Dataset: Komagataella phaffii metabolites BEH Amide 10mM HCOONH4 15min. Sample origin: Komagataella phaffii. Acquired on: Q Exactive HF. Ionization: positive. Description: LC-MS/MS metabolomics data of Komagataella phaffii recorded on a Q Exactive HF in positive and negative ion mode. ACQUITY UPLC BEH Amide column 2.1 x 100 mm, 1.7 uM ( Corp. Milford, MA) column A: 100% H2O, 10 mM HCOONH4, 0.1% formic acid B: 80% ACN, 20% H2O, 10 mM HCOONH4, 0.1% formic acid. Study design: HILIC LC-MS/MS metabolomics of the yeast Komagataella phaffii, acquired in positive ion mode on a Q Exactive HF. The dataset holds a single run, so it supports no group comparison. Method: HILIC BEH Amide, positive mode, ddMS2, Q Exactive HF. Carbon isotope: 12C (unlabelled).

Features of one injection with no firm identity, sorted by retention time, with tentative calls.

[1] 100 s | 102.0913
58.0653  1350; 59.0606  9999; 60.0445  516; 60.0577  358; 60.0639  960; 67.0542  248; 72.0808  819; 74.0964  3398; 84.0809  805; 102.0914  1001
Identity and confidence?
Ion formula C5H12NO+; adduct and structure open.

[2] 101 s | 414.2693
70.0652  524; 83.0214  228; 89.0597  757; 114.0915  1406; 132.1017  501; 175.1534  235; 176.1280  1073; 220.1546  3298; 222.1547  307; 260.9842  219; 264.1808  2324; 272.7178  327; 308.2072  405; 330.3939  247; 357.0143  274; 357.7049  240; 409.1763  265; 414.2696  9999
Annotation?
Ion C18H40NO9+, likely [M+H]+ of C18H39NO9; structure open.
Peak formulas, by exact mass: 70.0652: C4H8N+ | 89.0597: C4H9O2+ | 114.0915: C6H12NO+ | 132.1017: C6H14NO2+ | 176.1280: C8H18NO3+ | 220.1546: C10H22NO4+ (loss of C8H18O5) | 264.1808: C12H26NO5+ (loss of C6H14O4) | 308.2072: C14H30NO6+ (loss of C4H10O3) | 414.2696: C18H40NO9+ (precursor)
Ranked candidates for C18H39NO9 [M+H]+: OCCOCCOCCNCCOCCOCCOCCOCCOCCO: 0.19 | OCCOCCOCCN(CCOCCOCCO)CCOCCOCCO: 0.11 | OCCOCCOCCOCCOCCN(CCOCCO)CCOCCO (in silico): 0.03 | not listed: 0.67

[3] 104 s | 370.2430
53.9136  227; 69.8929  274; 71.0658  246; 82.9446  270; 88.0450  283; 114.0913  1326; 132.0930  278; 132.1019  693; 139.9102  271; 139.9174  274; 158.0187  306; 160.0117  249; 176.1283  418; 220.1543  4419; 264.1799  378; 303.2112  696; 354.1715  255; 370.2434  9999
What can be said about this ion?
Ion C16H36NO8+, likely [M+H]+ of C16H35NO8; structure open. This scan alone may not settle the call.
Peak formulas, by exact mass: 114.0913: C6H12NO+ | 132.1019: C6H14NO2+ | 176.1283: C8H18NO3+ (loss of C8H18O5) | 220.1543: C10H22NO4+ (loss of C6H14O4) | 264.1799: C12H26NO5+ (loss of C4H10O3) | 370.2434: C16H36NO8+ (precursor)
Ranked candidates for C16H35NO8 [M+H]+: OCCOCCOCCNCCOCCOCCOCCOCCO: 0.25 | OCCOCCOCCN(CCOCCO)CCOCCOCCO: 0.15 | OCCOCCNCCOCCOCCOCCOCCOCCO: 0.06 | not listed: 0.54

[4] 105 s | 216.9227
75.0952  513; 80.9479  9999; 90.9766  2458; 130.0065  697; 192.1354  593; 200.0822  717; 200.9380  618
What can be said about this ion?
Reads as inorganic or metal-containing ion.

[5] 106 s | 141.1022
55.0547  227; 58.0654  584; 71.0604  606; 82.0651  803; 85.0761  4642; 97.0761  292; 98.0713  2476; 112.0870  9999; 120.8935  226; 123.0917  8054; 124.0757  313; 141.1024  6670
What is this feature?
Ion C7H13N2O+, likely [M+H]+ of C7H12N2O; structure open.
Peak formulas, by exact mass: 58.0654: C3H8N+ (loss of C4H5NO) | 71.0604: C3H7N2+ (loss of C4H6O) | 82.0651: C5H8N+ (loss of C2H5NO) | 85.0761: C4H9N2+ (loss of C3H4O) | 123.0917: C7H11N2+ (loss of H2O) | 141.1024: C7H13N2O+ (precursor)

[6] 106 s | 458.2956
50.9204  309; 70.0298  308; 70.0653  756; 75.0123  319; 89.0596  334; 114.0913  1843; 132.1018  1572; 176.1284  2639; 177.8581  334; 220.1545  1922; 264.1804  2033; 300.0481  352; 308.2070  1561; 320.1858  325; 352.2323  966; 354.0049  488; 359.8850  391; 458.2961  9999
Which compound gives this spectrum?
Tentative composition C20H44NO10+.
Peak formulas, by exact mass: 70.0653: C4H8N+ | 89.0596: C4H9O2+ | 114.0913: C6H12NO+ | 132.1018: C6H14NO2+ | 176.1284: C8H18NO3+ | 220.1545: C10H22NO4+ | 264.1804: C12H26NO5+ (loss of C8H18O5) | 308.2070: C14H30NO6+ (loss of C6H14O4) | 352.2323: C16H34NO7+ (loss of C4H10O3) | 458.2961: C20H44NO10+ (precursor)

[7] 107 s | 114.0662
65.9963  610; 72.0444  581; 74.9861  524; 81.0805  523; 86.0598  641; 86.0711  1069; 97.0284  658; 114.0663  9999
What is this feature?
Ion C4H8N3O+, likely [M+H]+ of C4H7N3O; structure open.

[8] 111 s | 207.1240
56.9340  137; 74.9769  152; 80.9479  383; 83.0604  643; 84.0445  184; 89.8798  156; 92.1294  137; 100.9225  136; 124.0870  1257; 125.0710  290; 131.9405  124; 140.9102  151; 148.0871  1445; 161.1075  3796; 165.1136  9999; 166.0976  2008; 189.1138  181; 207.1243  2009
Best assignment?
Ion C10H15N4O+, likely [M+H]+ of C10H14N4O; structure open. This scan alone may not settle the call.
Peak formulas, by exact mass: 83.0604: C4H7N2+ (loss of C6H8N2O) | 124.0870: C6H10N3+ (loss of C4H5NO) | 148.0871: C8H10N3+ (loss of C2H5NO) | 165.1136: C8H13N4+ (loss of C2H2O) | 166.0976: C8H12N3O+ (loss of C2H3N) | 207.1243: C10H15N4O+ (precursor)

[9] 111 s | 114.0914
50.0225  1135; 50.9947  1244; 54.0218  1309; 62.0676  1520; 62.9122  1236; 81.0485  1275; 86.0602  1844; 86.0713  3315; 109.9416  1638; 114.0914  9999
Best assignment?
Tentative composition C6H12NO+.

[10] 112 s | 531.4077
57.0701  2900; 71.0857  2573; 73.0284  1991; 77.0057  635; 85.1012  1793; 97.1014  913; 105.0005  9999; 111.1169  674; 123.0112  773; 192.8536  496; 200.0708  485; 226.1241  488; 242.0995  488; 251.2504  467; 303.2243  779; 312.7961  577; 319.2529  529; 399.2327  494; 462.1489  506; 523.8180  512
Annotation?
Likely CCCCCCCCCCCCOC(=O)CCSCCC(=O)OCCCCCCC(O)CCCCC or a close isomer (C30H58O5S, [M+H]+). Likely class: Carboxylic acids and derivatives.
Peak formulas, by exact mass: 57.0701: C4H9+ | 71.0857: C5H11+ | 73.0284: C3H5O2+ | 77.0057: C2H5OS+ | 85.1012: C6H13+ | 97.1014: C7H13+ | 105.0005: C3H5O2S+ | 111.1169: C8H15+ | 123.0112: C3H7O3S+
Ranked candidates for C30H58O5S [M+H]+: Didodecyl 3,3'-sulphinylbispropionate, CCCCCCCCCCCCOC(=O)CC[S+]([O-])CCC(=O)OCCCCCCCCCCCC: 0.30 | CCCCCCCCCCCCOC(=O)CCSCCC(=O)OCCCCCCC(O)CCCCC: 0.05 | CCCCCCCCCCCCOC(=O)CCSCC(O)C(=O)OCCCCCCCCCCCC: 0.04 | CC(C)CCCCCCCCCOC(=O)CC[S+]([O-])CCC(=O)OCCCCCCCCCC(C)C (in silico): 0.03 | CCCCCCCCCCCCOC(=O)CCSCCC(=O)OCCCCCCCCCCCCO (in silico): 0.03 | not listed: 0.55

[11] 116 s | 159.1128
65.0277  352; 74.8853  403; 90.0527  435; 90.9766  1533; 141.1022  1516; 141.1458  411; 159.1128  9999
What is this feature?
Ion formula C7H15N2O2+; adduct and structure open. Another ion of the same compound would help confirm this.

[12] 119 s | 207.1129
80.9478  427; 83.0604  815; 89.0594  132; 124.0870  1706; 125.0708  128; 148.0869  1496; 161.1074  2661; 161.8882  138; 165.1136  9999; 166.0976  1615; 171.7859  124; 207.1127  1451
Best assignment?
Mass differences fit CH2O2 to 161.1074. Low-mass fragments fit 166.0976 C8H12N3O+, 165.1136 C8H13N4+, 161.1074 C10H13N2+, 148.0869 C8H10N3+, 83.0604 C4H7N2+.

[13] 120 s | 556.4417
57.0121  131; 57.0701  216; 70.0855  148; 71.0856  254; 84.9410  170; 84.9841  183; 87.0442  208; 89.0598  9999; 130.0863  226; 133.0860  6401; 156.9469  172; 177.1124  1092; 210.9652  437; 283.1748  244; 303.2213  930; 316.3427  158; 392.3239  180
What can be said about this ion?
[M+NH4]+ of C28H58O9; a weak lead is Octaethylene glycol monododecyl ether, CCCCCCCCCCCCOCCOCCOCCOCCOCCOCCOCCOCCO or something close to it. Likely class: Organooxygen compounds.
Peak formulas, by exact mass: 89.0598: C4H9O2+ | 133.0860: C6H13O3+ | 177.1124: C8H17O4+
Ranked candidates for C28H58O9 [M+NH4]+: Octaethylene glycol monododecyl ether, CCCCCCCCCCCCOCCOCCOCCOCCOCCOCCOCCOCCO: 0.41 | not listed: 0.59

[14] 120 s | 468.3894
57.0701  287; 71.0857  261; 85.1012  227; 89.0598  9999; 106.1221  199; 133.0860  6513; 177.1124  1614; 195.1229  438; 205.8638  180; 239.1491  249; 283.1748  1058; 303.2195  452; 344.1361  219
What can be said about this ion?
Ion C24H54NO7+, likely [M+NH4]+ of C24H50O7; structure open. Likely class: Organooxygen compounds.
Peak formulas, by exact mass: 195.1229: C8H19O5+ | 283.1748: C12H27O7+ (loss of C12H27N)
Ranked candidates for C24H50O7 [M+NH4]+: Hexaethylene glycol monododecyl ether, CCCCCCCCCCCCOCCOCCOCCOCCOCCOCCO: 0.21 | CCCCCCCCCCC(C)OCCOCCOCCOCCOCCOCCO (in silico): 0.05 | not listed: 0.74

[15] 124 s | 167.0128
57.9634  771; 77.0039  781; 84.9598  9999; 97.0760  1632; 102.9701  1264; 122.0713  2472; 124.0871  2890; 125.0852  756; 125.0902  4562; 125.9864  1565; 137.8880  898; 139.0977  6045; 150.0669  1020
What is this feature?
Unassigned.

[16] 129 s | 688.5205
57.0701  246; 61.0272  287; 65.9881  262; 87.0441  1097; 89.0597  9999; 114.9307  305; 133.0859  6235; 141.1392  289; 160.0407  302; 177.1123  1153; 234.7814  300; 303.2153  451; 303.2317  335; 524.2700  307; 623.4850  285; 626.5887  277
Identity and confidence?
Ion C34H74NO12+, likely [M+NH4]+ of C34H70O12; structure open. Likely class: Organooxygen compounds.
Peak formulas, by exact mass: 87.0441: C4H7O2+ | 89.0597: C4H9O2+ | 133.0859: C6H13O3+ | 177.1123: C8H17O4+
Ranked candidates for C34H70O12 [M+NH4]+: CCCCCCCCCCCCOCCOCCOCCOCCOCCOCCOCCOCCOCCOCCOCCO: 0.19 | CCCCCCCCCCC(C)OCCOCCOCCOCCOCCOCCOCCOCCOCCOCCOCCO (in silico): 0.04 | not listed: 0.77
